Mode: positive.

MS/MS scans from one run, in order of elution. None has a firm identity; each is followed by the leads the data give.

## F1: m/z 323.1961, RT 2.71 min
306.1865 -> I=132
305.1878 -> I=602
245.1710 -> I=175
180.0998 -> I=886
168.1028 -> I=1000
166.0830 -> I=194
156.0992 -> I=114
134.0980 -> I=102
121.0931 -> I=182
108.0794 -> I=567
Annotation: Best ion formula, uncertain: C17H27N2O4+. A better scan would help confirm this.

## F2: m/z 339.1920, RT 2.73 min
337.1207 -> I=41
322.1839 -> I=40
309.1836 -> I=45
182.0815 -> I=592 C9H12NO3+ (loss of C8H15NO2)
164.0702 -> I=1000 C9H10NO2+ (loss of C8H17NO3)
136.0751 -> I=292 C8H10NO+
Annotation: Best ion formula, uncertain: C17H27N2O5+. A better scan would help confirm this. Confidence 0.73.

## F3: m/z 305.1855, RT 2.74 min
305.1859 -> I=581 precursor
290.1417 -> I=188
289.1558 -> I=1000 C16H21N2O3+ (loss of CH4)
245.1639 -> I=192 C15H21N2O+ (loss of C2H4O2)
181.1042 -> I=116
180.1021 -> I=893 C10H14NO2+ (loss of C7H11NO)
166.0846 -> I=192
162.0913 -> I=71 C10H12NO+ (loss of C7H13NO2)
140.1058 -> I=69 C8H14NO+ (loss of C9H11NO2)
138.0926 -> I=132
Annotation: Ion C17H25N2O3+, likely [M+H]+ of C17H24N2O3; structure open. Confidence 0.75.

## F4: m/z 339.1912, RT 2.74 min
229.1549 -> I=96 C11H21N2O3+ (loss of C6H6O2)
208.0662 -> I=93
195.0978 -> I=155 C6H15N2O5+ (loss of C11H12)
183.1180 -> I=107
183.0873 -> I=146
182.0832 -> I=541 C12H10N2+•
164.0708 -> I=1000 C9H10NO2+ (loss of C8H17NO3)
158.1034 -> I=99
136.0756 -> I=411 C8H10NO+
105.0713 -> I=93
Annotation: Best ion formula, uncertain: C17H27N2O5+. A better scan would help confirm this. Confidence 0.73.

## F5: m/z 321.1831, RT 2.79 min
321.1836 -> I=374
303.1699 -> I=484 C17H23N2O3+ (loss of H2O)
293.1869 -> I=344 C16H25N2O3+ (loss of CO)
196.0970 -> I=450 C10H14NO3+ (loss of C7H11NO)
178.0892 -> I=503
168.1021 -> I=1000 C9H14NO2+ (loss of C8H11NO2)
150.0912 -> I=490 C9H12NO+ (loss of C8H13NO3)
136.0762 -> I=572 C8H10NO+ (loss of C9H15NO3)
108.0800 -> I=701 C7H10N+
83.0858 -> I=318 C6H11+
Annotation: Ion C17H25N2O4+, likely [M+H]+ of C17H24N2O4; structure open. Confidence 0.90.

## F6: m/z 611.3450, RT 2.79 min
611.3408 -> I=400 precursor
594.3383 -> I=484 C33H46N4O6+•
593.3275 -> I=1000
469.2473 -> I=262
468.2533 -> I=578 C31H34NO3+ (loss of C2H13N3O4)
344.1719 -> I=405 C16H26NO7+
343.1756 -> I=240
285.1633 -> I=453 C22H21+
180.1000 -> I=409
136.0791 -> I=276
Annotation: Ion C33H47N4O7+, likely [M+H]+ of C33H46N4O7; structure open. A better scan would help confirm this. Confidence 0.86.
Structure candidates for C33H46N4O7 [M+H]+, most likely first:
  CCC1C(C=C2NC(Cc3[nH]c(CC4NC(=O)C(C(C)O)=C4C)c(C)c3CCC(=O)O)=C(CCC(=O)O)C2C)NC(=O)C1C: 0.06
  CC=C1C(O)NC(Cc2[nH]c(C=c3[nH]c(=C(O)C4NC(=O)C(C)C4CC)c(C)c3CCC(=O)O)c(CCC(=O)O)c2C)C1C: 0.04
  something else: 0.90

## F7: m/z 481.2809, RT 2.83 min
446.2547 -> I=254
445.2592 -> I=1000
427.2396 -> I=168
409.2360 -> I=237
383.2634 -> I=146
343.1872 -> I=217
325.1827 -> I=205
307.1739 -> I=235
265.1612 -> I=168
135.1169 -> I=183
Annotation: Best ion formula, uncertain: C26H41O8+. A better scan would help confirm this.

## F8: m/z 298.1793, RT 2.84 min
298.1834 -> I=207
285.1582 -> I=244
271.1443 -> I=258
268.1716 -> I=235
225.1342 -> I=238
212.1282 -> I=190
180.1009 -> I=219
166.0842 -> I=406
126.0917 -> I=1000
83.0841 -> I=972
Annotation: Fragments with one fitting formula: 126.0917 C7H12NO+.

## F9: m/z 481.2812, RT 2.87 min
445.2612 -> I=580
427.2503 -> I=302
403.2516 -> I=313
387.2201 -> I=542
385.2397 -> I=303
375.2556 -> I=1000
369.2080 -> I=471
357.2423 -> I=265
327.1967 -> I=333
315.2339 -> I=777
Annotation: Best ion formula, uncertain: C26H41O8+. A better scan would help confirm this.

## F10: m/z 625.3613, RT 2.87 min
594.3414 -> I=271 C33H46N4O6+•
593.3345 -> I=1000 C33H45N4O6+ (loss of CH4O)
469.2574 -> I=257 C28H37O6+ (loss of C6H12N4O)
468.2505 -> I=840
345.1791 -> I=184
344.1736 -> I=866 C22H22N3O+
343.1662 -> I=255 C19H23N2O4+
301.1540 -> I=203 C17H21N2O3+
285.1610 -> I=326 C17H21N2O2+
211.1235 -> I=179 C14H15N2+
Annotation: Ion C34H49N4O7+, likely [M+H]+ of C34H48N4O7; structure open. A better scan would help confirm this. Confidence 0.88.

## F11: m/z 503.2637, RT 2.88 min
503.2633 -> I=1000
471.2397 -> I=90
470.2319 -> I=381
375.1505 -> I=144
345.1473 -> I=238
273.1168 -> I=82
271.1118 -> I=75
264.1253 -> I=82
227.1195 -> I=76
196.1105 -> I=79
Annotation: Not annotated.

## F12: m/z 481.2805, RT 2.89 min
445.2606 -> I=501 C26H37O6+ (loss of 2 H2O)
403.2518 -> I=346
387.2148 -> I=354 C23H31O5+ (loss of C3H10O3)
385.2401 -> I=479
376.2601 -> I=318
375.2546 -> I=1000 C23H35O4+ (loss of C3H6O4)
369.2075 -> I=500 C23H29O4+ (loss of C3H12O4)
367.2269 -> I=388 C24H31O3+ (loss of C2H10O5)
327.1965 -> I=399
315.2328 -> I=831 C21H31O2+ (loss of C5H10O6)
Annotation: Ion C26H41O8+, likely [M+H]+ of C26H40O8; structure open. Confidence 0.77.

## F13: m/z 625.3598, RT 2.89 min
625.3664 -> I=250 precursor
622.0251 -> I=395
594.3373 -> I=381
593.3357 -> I=1000 C33H45N4O6+ (loss of CH4O)
469.2560 -> I=227 C28H37O6+ (loss of C6H12N4O)
468.2494 -> I=973 C26H34N3O5+ (loss of C8H15NO2)
344.1730 -> I=686
303.1681 -> I=241
301.1544 -> I=250 C17H21N2O3+
211.1253 -> I=404
Annotation: Ion C34H49N4O7+, likely [M+H]+ of C34H48N4O7; structure open. A better scan would help confirm this. Confidence 0.88.

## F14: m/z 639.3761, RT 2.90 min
639.3785 -> I=177 precursor
595.3389 -> I=53
594.3374 -> I=318
593.3334 -> I=1000 C33H45N4O6+ (loss of C2H6O)
591.3206 -> I=59 C33H43N4O6+ (loss of C2H8O)
469.2537 -> I=108
468.2520 -> I=432 C26H34N3O5+ (loss of C9H17NO2)
344.1715 -> I=245 C16H26NO7+
343.1650 -> I=87 C19H23N2O4+
301.1571 -> I=58
Annotation: Ion C35H51N4O7+, likely [M+H]+ of C35H50N4O7; structure open. Confidence 0.90.

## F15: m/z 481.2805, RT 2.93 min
481.2802 -> I=925 precursor
464.2718 -> I=231
463.2708 -> I=1000 C26H39O7+ (loss of H2O)
445.2583 -> I=174 C26H37O6+ (loss of 2 H2O)
435.2736 -> I=202 C25H39O6+ (loss of CH2O2)
427.2514 -> I=335
421.2593 -> I=259 C24H37O6+ (loss of C2H4O2)
409.2407 -> I=226
399.2545 -> I=146 C25H35O4+ (loss of CH6O4)
367.1924 -> I=161 C23H27O4+ (loss of C3H14O4)
Annotation: Ion C26H41O8+, likely [M+H]+ of C26H40O8; structure open. Confidence 0.78.

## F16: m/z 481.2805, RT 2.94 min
481.2812 -> I=1000 precursor
464.2733 -> I=211
463.2698 -> I=979 C26H39O7+ (loss of H2O)
446.2646 -> I=115 C26H38O6+•
445.2553 -> I=162 C26H37O6+ (loss of 2 H2O)
435.2793 -> I=131
427.2514 -> I=278
421.2571 -> I=221 C24H37O6+ (loss of C2H4O2)
409.2379 -> I=193 C26H33O4+ (loss of H8O4)
403.2485 -> I=174 C24H35O5+ (loss of C2H6O3)
Annotation: Ion C26H41O8+, likely [M+H]+ of C26H40O8; structure open. Confidence 0.79.

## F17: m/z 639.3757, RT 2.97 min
594.3365 -> I=240
593.3309 -> I=1000 C33H45N4O6+ (loss of C2H6O)
470.2616 -> I=82 C26H36N3O5+ (loss of C9H15NO2)
469.2553 -> I=123
468.2503 -> I=571 C26H34N3O5+ (loss of C9H17NO2)
345.1782 -> I=105
344.1730 -> I=200
343.1641 -> I=156 C19H23N2O4+
301.1588 -> I=89 C22H21O+
285.1573 -> I=94
Annotation: Ion C35H51N4O7+, likely [M+H]+ of C35H50N4O7; structure open. Confidence 0.88.

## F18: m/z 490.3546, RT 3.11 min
490.3538 -> I=1000 precursor
488.3195 -> I=26
473.3572 -> I=27
472.3416 -> I=90 C29H46NO4+ (loss of H2O)
431.3342 -> I=116
430.3323 -> I=405 C27H44NO3+ (loss of C2H4O2)
412.3217 -> I=82 C27H42NO2+ (loss of C2H6O3)
383.2926 -> I=57 C26H39O2+ (loss of C3H9NO3)
273.2221 -> I=25 C19H29O+
161.1349 -> I=49
Annotation: Best ion formula, uncertain: C29H48NO5+. Confidence 0.80.

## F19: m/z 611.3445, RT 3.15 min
611.3466 -> I=270 precursor
294.1915 -> I=184
293.1867 -> I=1000 C16H25N2O3+
275.1776 -> I=180 C21H23+
194.0835 -> I=76
180.1061 -> I=135
168.1018 -> I=500 C9H14NO2+
166.0863 -> I=77 C9H12NO2+
150.0911 -> I=363 C9H12NO+
108.0802 -> I=89 C7H10N+
Annotation: Ion C33H47N4O7+, likely [M+H]+ of C33H46N4O7; structure open. A better scan would help confirm this. Confidence 0.78.

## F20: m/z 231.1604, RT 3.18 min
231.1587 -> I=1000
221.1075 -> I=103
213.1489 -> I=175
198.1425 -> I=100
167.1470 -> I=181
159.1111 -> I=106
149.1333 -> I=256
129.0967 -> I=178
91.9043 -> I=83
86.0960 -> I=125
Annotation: Mass differences fit H2O to 213.1489. Fragments with one fitting formula: 86.0960 C5H12N+.

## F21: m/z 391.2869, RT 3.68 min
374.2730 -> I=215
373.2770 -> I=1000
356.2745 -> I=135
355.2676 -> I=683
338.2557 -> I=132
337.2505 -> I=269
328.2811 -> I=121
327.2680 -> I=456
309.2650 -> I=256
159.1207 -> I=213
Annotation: Best ion formula, uncertain: C24H39O4+.

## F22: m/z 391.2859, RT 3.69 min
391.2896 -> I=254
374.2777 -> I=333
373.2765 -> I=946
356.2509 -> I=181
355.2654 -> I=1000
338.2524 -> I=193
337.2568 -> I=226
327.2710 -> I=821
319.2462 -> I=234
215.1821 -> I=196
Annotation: The ion is C24H39O4+. A better scan would help confirm this.

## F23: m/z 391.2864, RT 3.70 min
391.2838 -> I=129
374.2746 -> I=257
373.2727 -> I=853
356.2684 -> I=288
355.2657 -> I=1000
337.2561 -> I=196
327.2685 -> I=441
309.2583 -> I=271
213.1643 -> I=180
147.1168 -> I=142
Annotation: The ion is C24H39O4+. A better scan would help confirm this.

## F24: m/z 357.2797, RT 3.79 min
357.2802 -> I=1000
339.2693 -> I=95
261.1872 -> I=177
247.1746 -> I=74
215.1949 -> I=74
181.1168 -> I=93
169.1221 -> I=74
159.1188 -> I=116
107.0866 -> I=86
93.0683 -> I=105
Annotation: Best ion formula, uncertain: C24H37O2+.

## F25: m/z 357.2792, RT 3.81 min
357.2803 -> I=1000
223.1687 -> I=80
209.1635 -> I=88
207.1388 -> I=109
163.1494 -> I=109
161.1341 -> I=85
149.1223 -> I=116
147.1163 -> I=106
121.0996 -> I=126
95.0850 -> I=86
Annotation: The ion is C24H37O2+. A better scan would help confirm this.

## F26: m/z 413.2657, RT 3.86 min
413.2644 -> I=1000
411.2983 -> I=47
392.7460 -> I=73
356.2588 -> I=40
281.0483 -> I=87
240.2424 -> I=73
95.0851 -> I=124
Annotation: Best ion formula, uncertain: C24H38NaO4+. A better scan would help confirm this.

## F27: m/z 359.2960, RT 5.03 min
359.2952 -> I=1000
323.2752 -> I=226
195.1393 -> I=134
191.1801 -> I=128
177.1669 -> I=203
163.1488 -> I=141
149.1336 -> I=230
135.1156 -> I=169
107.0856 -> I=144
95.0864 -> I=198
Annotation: The ion is C24H39O2+.

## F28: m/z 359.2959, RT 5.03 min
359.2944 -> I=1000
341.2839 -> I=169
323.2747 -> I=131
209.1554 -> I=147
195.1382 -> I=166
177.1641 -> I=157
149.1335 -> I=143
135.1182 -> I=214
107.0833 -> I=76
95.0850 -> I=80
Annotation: [M+H-H2O]+ of C24H40O3; best candidate, uncertain: Lithocholic acid, CC(CCC(=O)O)C1CCC2C3CCC4CC(O)CCC4(C)C3CCC12C.

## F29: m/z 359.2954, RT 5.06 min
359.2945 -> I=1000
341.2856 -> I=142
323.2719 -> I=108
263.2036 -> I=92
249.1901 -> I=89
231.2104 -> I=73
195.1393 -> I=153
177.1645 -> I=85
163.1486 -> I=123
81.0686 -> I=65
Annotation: The ion is C24H39O2+. A better scan would help confirm this.

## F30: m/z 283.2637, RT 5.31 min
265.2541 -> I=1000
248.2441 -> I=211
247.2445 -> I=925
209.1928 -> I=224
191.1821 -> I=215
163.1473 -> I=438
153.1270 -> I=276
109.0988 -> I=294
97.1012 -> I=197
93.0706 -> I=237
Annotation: The ion is C18H35O2+.

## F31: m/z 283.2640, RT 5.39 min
266.2551 -> I=282
265.2526 -> I=533 C18H33O+ (loss of H2O)
247.2447 -> I=1000
195.1762 -> I=300
177.1616 -> I=297
149.1326 -> I=440 C11H17+ (loss of C7H18O2)
135.1167 -> I=527 C10H15+ (loss of C8H20O2)
121.1008 -> I=412 C9H13+ (loss of C9H22O2)
97.1006 -> I=410 C7H13+ (loss of C11H22O2)
83.0858 -> I=510 C6H11+
Annotation: The ion is C18H35O2+. Confidence 1.00.

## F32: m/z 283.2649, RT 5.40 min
283.2644 -> I=210 precursor
266.2575 -> I=192
265.2539 -> I=988 C18H33O+ (loss of H2O)
247.2436 -> I=1000
195.1760 -> I=184
191.1810 -> I=184
181.1590 -> I=273 C12H21O+ (loss of C6H14O)
177.1649 -> I=218
167.1432 -> I=222 C11H19O+ (loss of C7H16O)
163.1482 -> I=196
Annotation: The ion is C18H35O2+. Confidence 1.00.

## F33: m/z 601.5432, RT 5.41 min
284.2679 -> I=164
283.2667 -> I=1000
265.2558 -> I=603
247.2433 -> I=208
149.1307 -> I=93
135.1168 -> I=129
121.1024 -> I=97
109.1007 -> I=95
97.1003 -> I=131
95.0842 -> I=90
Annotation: Best ion formula, uncertain: C36H73O6+. A better scan would help confirm this. Some main peaks are unassigned, so the spectrum may be mixed.

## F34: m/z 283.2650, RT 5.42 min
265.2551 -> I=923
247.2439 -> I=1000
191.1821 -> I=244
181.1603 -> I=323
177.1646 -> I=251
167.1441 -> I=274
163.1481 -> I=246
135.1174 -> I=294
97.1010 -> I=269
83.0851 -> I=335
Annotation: The ion is C18H35O2+. A better scan would help confirm this.
